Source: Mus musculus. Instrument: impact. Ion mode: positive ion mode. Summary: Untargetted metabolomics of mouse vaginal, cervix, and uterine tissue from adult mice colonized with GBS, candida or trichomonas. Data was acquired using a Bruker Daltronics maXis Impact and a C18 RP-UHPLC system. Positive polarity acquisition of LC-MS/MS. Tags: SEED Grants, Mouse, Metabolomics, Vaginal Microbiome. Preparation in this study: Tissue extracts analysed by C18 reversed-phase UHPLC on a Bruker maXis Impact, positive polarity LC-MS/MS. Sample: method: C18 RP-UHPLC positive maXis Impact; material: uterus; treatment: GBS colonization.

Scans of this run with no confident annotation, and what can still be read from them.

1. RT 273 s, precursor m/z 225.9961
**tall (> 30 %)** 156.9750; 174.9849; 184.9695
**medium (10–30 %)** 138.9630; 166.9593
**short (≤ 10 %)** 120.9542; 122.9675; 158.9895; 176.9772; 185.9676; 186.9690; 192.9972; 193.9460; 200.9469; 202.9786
Likely inorganic or metal-containing ion. Confidence 0.80.

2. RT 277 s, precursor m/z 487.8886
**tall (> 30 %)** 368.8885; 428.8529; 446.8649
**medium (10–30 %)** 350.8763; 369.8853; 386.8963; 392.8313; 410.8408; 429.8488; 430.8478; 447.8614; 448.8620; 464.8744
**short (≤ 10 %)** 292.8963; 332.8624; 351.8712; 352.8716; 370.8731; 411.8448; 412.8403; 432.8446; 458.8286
Likely inorganic or metal-containing ion. Confidence 0.80.

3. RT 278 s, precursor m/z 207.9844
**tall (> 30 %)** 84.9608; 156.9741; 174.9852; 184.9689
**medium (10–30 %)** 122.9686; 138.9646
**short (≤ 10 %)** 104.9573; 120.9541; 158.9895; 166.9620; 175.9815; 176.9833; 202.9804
Likely inorganic or metal-containing ion. Confidence 0.80.

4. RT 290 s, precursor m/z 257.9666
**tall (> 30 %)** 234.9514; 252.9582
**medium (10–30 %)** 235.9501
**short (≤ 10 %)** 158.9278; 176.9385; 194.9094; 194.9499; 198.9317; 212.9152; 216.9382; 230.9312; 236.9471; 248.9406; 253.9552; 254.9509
Likely inorganic or metal-containing ion. Confidence 0.80.

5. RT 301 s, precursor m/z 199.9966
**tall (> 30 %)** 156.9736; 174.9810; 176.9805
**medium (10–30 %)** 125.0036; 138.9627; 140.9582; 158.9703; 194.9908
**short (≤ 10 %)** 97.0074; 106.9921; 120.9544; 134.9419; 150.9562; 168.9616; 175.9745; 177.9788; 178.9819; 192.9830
Likely inorganic or metal-containing ion. Confidence 0.80.

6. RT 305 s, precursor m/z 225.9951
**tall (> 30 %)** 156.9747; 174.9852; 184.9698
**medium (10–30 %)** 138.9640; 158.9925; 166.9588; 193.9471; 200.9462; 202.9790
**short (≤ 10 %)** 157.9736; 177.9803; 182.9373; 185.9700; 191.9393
Likely inorganic or metal-containing ion. Confidence 0.80.

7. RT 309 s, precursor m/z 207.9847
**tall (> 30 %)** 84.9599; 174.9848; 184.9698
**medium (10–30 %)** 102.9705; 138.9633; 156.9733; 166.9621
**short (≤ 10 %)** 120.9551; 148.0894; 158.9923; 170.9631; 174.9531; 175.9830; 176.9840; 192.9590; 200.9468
Likely inorganic or metal-containing ion. Confidence 0.80.

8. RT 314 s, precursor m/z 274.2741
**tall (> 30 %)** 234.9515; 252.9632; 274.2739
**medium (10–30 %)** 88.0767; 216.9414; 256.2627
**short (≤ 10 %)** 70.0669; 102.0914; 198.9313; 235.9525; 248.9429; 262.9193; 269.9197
Ion formula C16H36NO2+; adduct and structure open. Some main peaks are unassigned, so the spectrum may be mixed.

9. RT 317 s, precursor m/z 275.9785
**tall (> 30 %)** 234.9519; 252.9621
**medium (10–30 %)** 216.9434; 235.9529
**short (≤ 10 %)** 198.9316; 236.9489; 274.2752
Likely inorganic or metal-containing ion. Confidence 0.80.

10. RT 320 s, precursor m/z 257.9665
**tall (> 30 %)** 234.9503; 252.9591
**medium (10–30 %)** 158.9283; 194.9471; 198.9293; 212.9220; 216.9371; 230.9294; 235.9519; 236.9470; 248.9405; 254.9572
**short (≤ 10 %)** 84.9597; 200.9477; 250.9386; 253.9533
Likely inorganic or metal-containing ion. Confidence 0.80.

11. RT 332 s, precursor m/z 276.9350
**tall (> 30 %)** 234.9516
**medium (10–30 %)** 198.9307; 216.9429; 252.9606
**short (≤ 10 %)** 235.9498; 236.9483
Likely inorganic or metal-containing ion. Confidence 0.80.

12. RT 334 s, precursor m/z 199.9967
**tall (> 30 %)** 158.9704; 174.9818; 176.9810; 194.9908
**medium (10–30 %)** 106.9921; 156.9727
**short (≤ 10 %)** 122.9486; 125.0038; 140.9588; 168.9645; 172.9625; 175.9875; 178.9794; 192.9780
Likely inorganic or metal-containing ion. Confidence 0.80.

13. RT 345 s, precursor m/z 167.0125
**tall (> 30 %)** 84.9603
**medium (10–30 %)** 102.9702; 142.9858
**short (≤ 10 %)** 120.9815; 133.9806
Likely inorganic or metal-containing ion. Confidence 0.80.

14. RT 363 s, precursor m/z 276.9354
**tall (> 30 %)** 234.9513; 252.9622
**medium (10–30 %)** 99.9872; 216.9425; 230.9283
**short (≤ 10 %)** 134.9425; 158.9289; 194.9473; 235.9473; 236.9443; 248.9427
Likely inorganic or metal-containing ion. Confidence 0.80.

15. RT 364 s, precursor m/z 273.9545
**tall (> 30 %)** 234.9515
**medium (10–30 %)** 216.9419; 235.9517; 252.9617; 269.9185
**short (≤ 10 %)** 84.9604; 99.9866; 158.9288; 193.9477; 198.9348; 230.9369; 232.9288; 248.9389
Likely inorganic or metal-containing ion. Confidence 0.80.

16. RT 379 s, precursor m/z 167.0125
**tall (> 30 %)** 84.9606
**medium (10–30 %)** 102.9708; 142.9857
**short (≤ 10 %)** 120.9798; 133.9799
Likely inorganic or metal-containing ion. Confidence 0.80.

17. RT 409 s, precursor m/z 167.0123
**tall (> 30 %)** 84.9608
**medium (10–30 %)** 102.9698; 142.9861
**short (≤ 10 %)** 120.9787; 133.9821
Likely inorganic or metal-containing ion. Confidence 0.80.

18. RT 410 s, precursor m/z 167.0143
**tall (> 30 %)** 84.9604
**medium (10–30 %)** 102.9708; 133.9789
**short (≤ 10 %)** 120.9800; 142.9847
Likely inorganic or metal-containing ion. Confidence 0.80.

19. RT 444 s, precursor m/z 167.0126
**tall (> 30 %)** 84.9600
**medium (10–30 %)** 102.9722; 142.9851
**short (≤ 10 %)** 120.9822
Likely inorganic or metal-containing ion. Confidence 0.80.

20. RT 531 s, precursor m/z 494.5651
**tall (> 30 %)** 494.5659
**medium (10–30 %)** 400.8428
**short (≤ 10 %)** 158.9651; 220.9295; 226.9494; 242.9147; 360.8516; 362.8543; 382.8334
Likely inorganic or metal-containing ion. Confidence 0.80.

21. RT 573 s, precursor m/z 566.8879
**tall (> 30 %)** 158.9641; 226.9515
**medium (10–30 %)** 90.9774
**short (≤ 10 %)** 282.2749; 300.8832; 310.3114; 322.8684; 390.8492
Likely inorganic or metal-containing ion. Confidence 0.80.

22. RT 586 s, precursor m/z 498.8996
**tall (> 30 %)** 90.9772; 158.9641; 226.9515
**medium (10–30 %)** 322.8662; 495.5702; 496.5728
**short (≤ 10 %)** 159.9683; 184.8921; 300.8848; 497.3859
Likely salt cluster ion: C7H3O10F6Na6+. Confidence 0.96.
